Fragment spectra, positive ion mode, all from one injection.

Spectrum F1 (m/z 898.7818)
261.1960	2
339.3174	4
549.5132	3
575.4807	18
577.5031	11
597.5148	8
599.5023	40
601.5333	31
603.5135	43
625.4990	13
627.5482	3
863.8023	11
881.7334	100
Ion formula C57H104NO6+; adduct and structure open. Much of the strong signal is not assigned to this ion. It comes off at 27.3 min.

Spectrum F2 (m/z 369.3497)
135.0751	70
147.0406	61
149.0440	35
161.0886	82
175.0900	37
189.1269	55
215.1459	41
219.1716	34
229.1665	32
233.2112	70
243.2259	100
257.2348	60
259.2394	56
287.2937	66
Ion formula C27H45+; adduct and structure open. A better scan would help confirm this. Much of the strong signal is not assigned to this ion. It comes off at 27.4 min.

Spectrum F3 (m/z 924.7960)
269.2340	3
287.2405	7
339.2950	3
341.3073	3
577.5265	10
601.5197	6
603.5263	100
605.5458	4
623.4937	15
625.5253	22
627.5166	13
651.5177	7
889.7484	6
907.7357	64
Ion formula C59H106NO6+; adduct and structure open. A better scan would help confirm this. It comes off at 27.4 min.

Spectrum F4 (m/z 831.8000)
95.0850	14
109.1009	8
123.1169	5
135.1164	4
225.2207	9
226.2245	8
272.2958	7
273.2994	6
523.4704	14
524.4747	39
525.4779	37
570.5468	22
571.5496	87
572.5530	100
By mass alone: 123.1169 C9H15+, 109.1009 C8H13+, 95.0850 C7H11+. No formula scored well. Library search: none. It comes off at 27.4 min.

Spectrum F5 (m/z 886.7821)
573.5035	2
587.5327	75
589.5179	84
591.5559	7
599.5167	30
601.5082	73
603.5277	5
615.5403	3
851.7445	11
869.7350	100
Ion formula C56H104NO6+; adduct and structure open. It comes off at 27.2 min.

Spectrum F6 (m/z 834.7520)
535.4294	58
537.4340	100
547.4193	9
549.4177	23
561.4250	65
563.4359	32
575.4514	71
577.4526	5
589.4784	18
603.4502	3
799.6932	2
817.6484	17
Ion formula C52H100NO6+; adduct and structure open. A better scan would help confirm this. Much of the strong signal is not assigned to this ion. It comes off at 27.2 min.

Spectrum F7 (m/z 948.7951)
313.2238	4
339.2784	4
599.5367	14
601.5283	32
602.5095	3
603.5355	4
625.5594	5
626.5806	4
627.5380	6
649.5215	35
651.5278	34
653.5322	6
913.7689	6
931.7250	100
Ion formula probably C61H106NO6+. It comes off at 26.9 min.

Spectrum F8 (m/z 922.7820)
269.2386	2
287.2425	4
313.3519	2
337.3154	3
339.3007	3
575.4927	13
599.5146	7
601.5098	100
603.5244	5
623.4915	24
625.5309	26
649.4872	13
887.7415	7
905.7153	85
Ion formula probably C59H104NO6+. A better scan would help confirm this. It comes off at 26.9 min.

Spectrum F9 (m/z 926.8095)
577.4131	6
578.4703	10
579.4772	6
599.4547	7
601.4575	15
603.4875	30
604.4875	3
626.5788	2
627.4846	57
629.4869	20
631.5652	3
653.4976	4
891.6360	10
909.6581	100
Ion formula probably C59H106NO6+. What was isolated is the M+2 isotope of that ion. It comes off at 27.6 min.

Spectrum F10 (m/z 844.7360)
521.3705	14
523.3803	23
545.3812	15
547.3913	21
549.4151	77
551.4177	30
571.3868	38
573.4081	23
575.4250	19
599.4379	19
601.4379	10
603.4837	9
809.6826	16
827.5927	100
Ion formula probably C53H98NO6+. A better scan would help confirm this. Much of the strong signal is not assigned to this ion. It comes off at 26.8 min.

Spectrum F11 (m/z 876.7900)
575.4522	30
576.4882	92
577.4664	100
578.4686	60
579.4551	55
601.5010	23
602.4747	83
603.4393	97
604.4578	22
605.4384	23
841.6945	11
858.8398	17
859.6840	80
Ion formula probably C55H104NO6+. What was isolated is the M+2 isotope of that ion. It comes off at 27.4 min.

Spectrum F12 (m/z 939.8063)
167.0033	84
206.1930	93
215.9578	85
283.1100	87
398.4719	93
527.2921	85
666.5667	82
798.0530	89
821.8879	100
Ion formula probably C59H107N2O6+. This ion alone may not settle the call. It comes off at 27.1 min.

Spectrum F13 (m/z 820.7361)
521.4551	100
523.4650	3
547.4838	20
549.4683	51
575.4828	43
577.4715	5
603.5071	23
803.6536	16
Ion formula probably C51H98NO6+. A better scan would help confirm this. Much of the strong signal is not assigned to this ion. It comes off at 26.9 min.

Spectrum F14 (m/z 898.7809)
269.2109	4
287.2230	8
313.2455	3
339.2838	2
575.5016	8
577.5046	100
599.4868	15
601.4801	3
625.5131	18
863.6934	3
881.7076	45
Ion formula probably C57H104NO6+. (p = 0.55). It comes off at 27.4 min.
Peak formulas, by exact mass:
599.4868 = C38H65NO4+•
577.5046 = C36H67NO4+•
575.5016 = C37H67O4+
269.2109 = C16H29O3+

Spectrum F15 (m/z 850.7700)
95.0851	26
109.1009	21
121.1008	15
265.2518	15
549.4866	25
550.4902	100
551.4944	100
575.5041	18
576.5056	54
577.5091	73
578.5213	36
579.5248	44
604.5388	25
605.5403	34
Ion formula probably C53H102NO6+. What was isolated is the M+2 isotope of that ion. It comes off at 27.4 min.

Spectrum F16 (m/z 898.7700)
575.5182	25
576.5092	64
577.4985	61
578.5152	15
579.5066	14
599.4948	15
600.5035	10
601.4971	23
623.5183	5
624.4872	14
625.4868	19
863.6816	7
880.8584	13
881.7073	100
Ion formula probably C57H102NO6+. What was isolated is the M+2 isotope of that ion. It comes off at 27.0 min.

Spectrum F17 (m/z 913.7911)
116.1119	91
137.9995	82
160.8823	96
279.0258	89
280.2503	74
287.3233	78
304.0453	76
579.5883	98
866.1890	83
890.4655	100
Ion formula probably C57H105N2O6+. This ion alone may not settle the call. It comes off at 27.0 min.

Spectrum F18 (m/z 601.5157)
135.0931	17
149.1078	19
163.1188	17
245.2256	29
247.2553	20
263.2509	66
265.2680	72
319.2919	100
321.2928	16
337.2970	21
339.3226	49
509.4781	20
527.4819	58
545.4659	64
Ion formula probably C39H69O4+. Much of the strong signal is not assigned to this ion. It comes off at 27.5 min.

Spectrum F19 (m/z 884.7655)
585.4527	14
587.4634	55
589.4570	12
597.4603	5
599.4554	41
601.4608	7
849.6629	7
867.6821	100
Ion formula probably C56H102NO6+. Much of the strong signal is not assigned to this ion. It comes off at 26.8 min.

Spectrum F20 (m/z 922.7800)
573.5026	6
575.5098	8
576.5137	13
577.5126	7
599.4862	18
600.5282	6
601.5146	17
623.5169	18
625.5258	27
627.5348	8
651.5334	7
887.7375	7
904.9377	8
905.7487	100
Ion formula C59H104NO6+; adduct and structure open. It comes off at 26.8 min.

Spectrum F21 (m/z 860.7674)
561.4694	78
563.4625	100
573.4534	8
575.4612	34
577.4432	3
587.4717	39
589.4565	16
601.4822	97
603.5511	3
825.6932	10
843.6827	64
Ion formula probably C54H102NO6+. Much of the strong signal is not assigned to this ion. It comes off at 27.2 min.

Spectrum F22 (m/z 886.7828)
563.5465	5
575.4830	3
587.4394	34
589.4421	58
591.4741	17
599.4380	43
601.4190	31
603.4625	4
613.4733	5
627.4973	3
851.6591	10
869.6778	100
Ion formula probably C56H104NO6+. Much of the strong signal is not assigned to this ion. It comes off at 27.4 min.

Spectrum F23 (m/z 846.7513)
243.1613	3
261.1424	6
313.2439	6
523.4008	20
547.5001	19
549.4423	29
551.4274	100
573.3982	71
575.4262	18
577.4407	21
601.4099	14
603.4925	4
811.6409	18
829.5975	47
Ion formula probably C53H100NO6+. It comes off at 27.3 min.

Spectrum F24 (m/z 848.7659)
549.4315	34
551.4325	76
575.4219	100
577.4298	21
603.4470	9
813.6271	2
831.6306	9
Ion formula C53H102NO6+; adduct and structure open. A better scan would help confirm this. Much of the strong signal is not assigned to this ion. It comes off at 27.6 min.

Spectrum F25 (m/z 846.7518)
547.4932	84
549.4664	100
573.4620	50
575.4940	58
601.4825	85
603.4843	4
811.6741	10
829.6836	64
Ion formula probably C53H100NO6+. Much of the strong signal is not assigned to this ion. It comes off at 26.9 min.

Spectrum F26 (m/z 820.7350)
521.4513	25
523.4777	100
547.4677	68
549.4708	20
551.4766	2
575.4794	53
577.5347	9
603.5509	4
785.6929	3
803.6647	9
Ion formula C51H98NO6+; adduct and structure open. It comes off at 27.0 min.

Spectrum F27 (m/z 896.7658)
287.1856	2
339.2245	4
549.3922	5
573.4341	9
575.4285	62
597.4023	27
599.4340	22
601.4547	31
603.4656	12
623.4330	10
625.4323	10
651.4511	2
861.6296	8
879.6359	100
Ion formula probably C57H102NO6+. Much of the strong signal is not assigned to this ion. It comes off at 26.8 min.

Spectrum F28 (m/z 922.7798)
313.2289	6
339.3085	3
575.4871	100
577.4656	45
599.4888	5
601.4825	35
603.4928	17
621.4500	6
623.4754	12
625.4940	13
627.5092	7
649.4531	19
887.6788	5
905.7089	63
Ion formula probably C59H104NO6+. (p = 0.80). It comes off at 27.1 min.
Peak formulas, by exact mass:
601.4825 = C38H65O5+
577.4656 = C35H63NO5+•
575.4871 = C36H65NO4+•

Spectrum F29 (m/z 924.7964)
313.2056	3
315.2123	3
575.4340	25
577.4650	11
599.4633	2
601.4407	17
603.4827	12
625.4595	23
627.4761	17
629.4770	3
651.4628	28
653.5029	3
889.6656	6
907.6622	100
Ion formula probably C59H106NO6+. Much of the strong signal is not assigned to this ion. It comes off at 27.3 min.

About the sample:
Organism: Homo sapiens
Mass spectrometer: LTQ Velos ETD
Material: blood plasma
Method: LC-MS/MS lipidomics, positive mode
Clinical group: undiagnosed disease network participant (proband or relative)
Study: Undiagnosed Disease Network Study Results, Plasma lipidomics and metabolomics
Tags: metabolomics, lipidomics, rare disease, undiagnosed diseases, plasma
